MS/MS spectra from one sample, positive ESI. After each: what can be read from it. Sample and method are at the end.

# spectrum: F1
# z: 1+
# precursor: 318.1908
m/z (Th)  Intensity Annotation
95.0855   0.08      C7H11+
97.0645   0.46      C6H9O+
99.0438   1.00      C5H7O2+
101.0596  0.15      C5H9O2+
109.0646  0.07      C7H9O+
111.0438  0.06      C6H7O2+
111.0802  0.07      C7H11O+
113.0595  0.13      C6H9O2+
115.0752  0.34      C6H11O2+
123.0805  0.07      C8H11O+ (C7H17NO5 lost)
125.0598  0.07      C7H9O2+ (C8H19NO4 lost)
141.0907  0.09      C8H13O2+ (C7H15NO4 lost)
145.0499  0.05      C6H9O4+ (C9H19NO2 lost)
157.0859  0.39      C8H13O3+ (C7H15NO3 lost)
C15H28NO6+; most likely C15H24O6 as [M+NH4]+. No structure assigned. Retention 4.8 min.
Candidates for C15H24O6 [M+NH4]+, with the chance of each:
- CC=COC1C(C2COC(C)(C)O2)OC2OC(C)(C)OC21: 11%
- other: 89%

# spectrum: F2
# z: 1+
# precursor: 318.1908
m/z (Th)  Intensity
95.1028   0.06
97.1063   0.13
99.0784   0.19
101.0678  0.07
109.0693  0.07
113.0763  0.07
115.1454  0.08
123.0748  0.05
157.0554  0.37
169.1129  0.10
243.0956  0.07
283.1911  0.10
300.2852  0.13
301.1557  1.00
Composition C15H28NO6+; not identified further. This scan alone may not settle the call. Some main peaks are unassigned, so the spectrum may be mixed. Retention 4.8 min.

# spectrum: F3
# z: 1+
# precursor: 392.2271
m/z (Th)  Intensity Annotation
95.0854   0.29      C7H11+
97.0646   0.90      C6H9O+
99.0439   1.00      C5H7O2+
101.0595  0.40      C5H9O2+
109.1009  0.22      C8H13+
113.0595  0.77      C6H9O2+
115.0750  0.43      C6H11O2+
123.0808  0.45      C8H11O+
127.0759  0.26      C7H11O2+
131.0704  0.32      C6H11O3+
137.0956  0.24      C9H13O+
141.0906  0.26      C8H13O2+
374.2346  0.29
374.2720  0.34
Tentative composition C18H34NO8+. Retention 4.8 min.

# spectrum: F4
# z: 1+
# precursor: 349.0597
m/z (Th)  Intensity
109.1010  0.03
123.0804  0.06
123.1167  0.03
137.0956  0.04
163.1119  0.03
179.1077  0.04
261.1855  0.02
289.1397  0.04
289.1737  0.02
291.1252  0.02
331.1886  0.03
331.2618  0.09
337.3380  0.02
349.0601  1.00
By mass alone: 163.1119 C11H15O+, 123.1167 C9H15+, 123.0804 C8H11O+, 109.1010 C8H13+. Retention 4.9 min.

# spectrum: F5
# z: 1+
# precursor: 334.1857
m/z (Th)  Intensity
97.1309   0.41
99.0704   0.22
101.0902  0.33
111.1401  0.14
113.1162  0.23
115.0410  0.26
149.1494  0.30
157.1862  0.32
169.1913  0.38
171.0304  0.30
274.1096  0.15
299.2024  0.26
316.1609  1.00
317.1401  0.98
Composition C15H28NO7+; not identified further. This scan alone may not settle the call. Some main peaks are unassigned, so the spectrum may be mixed. Retention 4.9 min.

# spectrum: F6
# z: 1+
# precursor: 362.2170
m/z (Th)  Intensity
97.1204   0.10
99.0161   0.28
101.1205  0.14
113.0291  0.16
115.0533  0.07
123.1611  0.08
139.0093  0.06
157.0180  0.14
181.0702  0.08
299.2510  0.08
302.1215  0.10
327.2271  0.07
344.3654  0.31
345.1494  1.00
Composition C17H32NO7+; not identified further. This scan alone may not settle the call. Some main peaks are unassigned, so the spectrum may be mixed. Retention 5.0 min.

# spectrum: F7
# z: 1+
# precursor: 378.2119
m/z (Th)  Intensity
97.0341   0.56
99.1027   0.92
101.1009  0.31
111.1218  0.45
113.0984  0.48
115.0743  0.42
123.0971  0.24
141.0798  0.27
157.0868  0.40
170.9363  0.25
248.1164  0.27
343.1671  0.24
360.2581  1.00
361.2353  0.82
Not annotated. Retention 5.0 min.

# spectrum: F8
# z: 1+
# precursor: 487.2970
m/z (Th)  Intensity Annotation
319.1093  0.18      C17H20O4P+ (C12H24 lost)
375.1715  1.00      C21H28O4P+ (C8H16 lost)
431.2345  0.14      C25H36O4P+ (C4H8 lost)
Tentatively CC(C)(C)c1cc2c(c(C(C)(C)C)c1)OP(=O)(O)Oc1c(cc(C(C)(C)C)cc1C(C)(C)C)C2 (C29H43O4P, [M+H]+). Retention 5.0 min.
Candidates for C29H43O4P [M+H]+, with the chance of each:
- CC(C)(C)c1cc2c(c(C(C)(C)C)c1)OP(=O)(O)Oc1c(cc(C(C)(C)C)cc1C(C)(C)C)C2: 54%
- CC(C)(C)c1ccc2c(C(C)(C)C)c1Cc1c(C(C)(C)C)ccc(c1C(C)(C)C)OP(=O)(O)O2: 4%
- COP1(=O)Oc2c(cc(C(C)(C)C)cc2C(C)(C)C)-c2cc(C(C)(C)C)cc(C(C)(C)C)c2O1: 4%
- CC(C)(C)c1cc2c(c(C(C)(C)C)c1)Cc1c(cc(C(C)(C)C)cc1C(C)(C)C)OP(=O)(O)O2: 4%
- other: 34%

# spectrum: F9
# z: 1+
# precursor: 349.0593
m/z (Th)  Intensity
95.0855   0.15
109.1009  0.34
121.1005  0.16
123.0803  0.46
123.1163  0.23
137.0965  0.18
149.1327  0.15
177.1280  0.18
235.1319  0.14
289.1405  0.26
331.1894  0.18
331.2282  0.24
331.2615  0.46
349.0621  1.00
By mass alone: 137.0965 C9H13O+, 123.1163 C9H15+, 123.0803 C8H11O+, 121.1005 C9H13+, 109.1009 C8H13+, 95.0855 C7H11+. Retention 5.1 min.

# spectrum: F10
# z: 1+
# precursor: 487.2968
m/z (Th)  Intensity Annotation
319.1095  0.18      C17H20O4P+ (C12H24 lost)
375.1718  1.00      C21H28O4P+ (C8H16 lost)
431.2347  0.16      C25H36O4P+ (C4H8 lost)
Tentatively CC(C)(C)c1cc2c(c(C(C)(C)C)c1)OP(=O)(O)Oc1c(cc(C(C)(C)C)cc1C(C)(C)C)C2 (C29H43O4P, [M+H]+). Likely class: Organic phosphoric acids and derivatives. Retention 5.2 min.
Candidates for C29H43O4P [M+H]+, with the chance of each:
- CC(C)(C)c1cc2c(c(C(C)(C)C)c1)OP(=O)(O)Oc1c(cc(C(C)(C)C)cc1C(C)(C)C)C2: 54%
- CC(C)(C)c1ccc2c(C(C)(C)C)c1Cc1c(C(C)(C)C)ccc(c1C(C)(C)C)OP(=O)(O)O2: 4%
- COP1(=O)Oc2c(cc(C(C)(C)C)cc2C(C)(C)C)-c2cc(C(C)(C)C)cc(C(C)(C)C)c2O1: 4%
- CC(C)(C)c1cc2c(c(C(C)(C)C)c1)Cc1c(cc(C(C)(C)C)cc1C(C)(C)C)OP(=O)(O)O2: 4%
- other: 34%

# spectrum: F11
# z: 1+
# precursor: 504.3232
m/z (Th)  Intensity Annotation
319.1089  0.07      C17H20O4P+ (C12H27N lost)
375.1716  1.00      C21H28O4P+ (C8H19N lost)
431.2346  0.69      C25H36O4P+ (C4H11N lost)
487.2970  0.19      C29H44O4P+ (NH3 lost)
Tentative composition C29H47NO4P+. Retention 5.2 min.
Candidates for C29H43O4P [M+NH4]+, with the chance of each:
- CC(C)(C)c1cc2c(c(C(C)(C)C)c1)OP(=O)(O)Oc1c(cc(C(C)(C)C)cc1C(C)(C)C)C2: 47%
- other: 53%

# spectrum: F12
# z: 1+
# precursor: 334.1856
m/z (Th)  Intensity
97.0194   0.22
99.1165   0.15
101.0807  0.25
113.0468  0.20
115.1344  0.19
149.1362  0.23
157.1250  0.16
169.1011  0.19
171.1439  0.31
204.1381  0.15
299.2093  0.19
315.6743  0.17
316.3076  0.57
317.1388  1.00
Composition C15H28NO7+; not identified further. This scan alone may not settle the call. Some main peaks are unassigned, so the spectrum may be mixed. Retention 5.2 min.

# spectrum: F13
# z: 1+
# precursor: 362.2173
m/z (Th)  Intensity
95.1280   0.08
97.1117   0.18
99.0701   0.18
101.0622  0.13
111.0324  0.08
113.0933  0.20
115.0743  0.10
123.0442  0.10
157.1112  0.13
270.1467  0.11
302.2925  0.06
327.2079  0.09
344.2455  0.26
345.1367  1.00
Composition C17H32NO7+; not identified further. This scan alone may not settle the call. Some main peaks are unassigned, so the spectrum may be mixed. Retention 5.3 min.

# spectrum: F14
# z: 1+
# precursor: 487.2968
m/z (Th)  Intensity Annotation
319.1092  0.18      C17H20O4P+ (C12H24 lost)
375.1715  1.00      C21H28O4P+ (C8H16 lost)
431.2345  0.14      C25H36O4P+ (C4H8 lost)
Tentatively CC(C)(C)c1cc2c(c(C(C)(C)C)c1)OP(=O)(O)Oc1c(cc(C(C)(C)C)cc1C(C)(C)C)C2 (C29H43O4P, [M+H]+). Likely class: Organic phosphoric acids and derivatives. Retention 5.3 min.
Candidates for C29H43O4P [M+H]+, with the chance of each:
- CC(C)(C)c1cc2c(c(C(C)(C)C)c1)OP(=O)(O)Oc1c(cc(C(C)(C)C)cc1C(C)(C)C)C2: 54%
- CC(C)(C)c1ccc2c(C(C)(C)C)c1Cc1c(C(C)(C)C)ccc(c1C(C)(C)C)OP(=O)(O)O2: 4%
- COP1(=O)Oc2c(cc(C(C)(C)C)cc2C(C)(C)C)-c2cc(C(C)(C)C)cc(C(C)(C)C)c2O1: 4%
- CC(C)(C)c1cc2c(c(C(C)(C)C)c1)Cc1c(cc(C(C)(C)C)cc1C(C)(C)C)OP(=O)(O)O2: 4%
- other: 34%

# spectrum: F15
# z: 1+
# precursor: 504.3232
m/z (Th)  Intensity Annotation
319.1096  0.06      C17H20O4P+ (C12H27N lost)
375.1717  1.00      C21H28O4P+ (C8H19N lost)
431.2346  0.67      C25H36O4P+ (C4H11N lost)
487.2968  0.18      C29H44O4P+ (NH3 lost)
Tentative composition C29H47NO4P+. Retention 5.3 min.
Candidates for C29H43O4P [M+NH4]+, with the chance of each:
- CC(C)(C)c1cc2c(c(C(C)(C)C)c1)OP(=O)(O)Oc1c(cc(C(C)(C)C)cc1C(C)(C)C)C2: 47%
- other: 53%

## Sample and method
Organism: Homo sapiens
Acquired on: LTQ Velos ETD
Method: LC-MS/MS lipidomics, positive mode
Material: blood plasma
Study: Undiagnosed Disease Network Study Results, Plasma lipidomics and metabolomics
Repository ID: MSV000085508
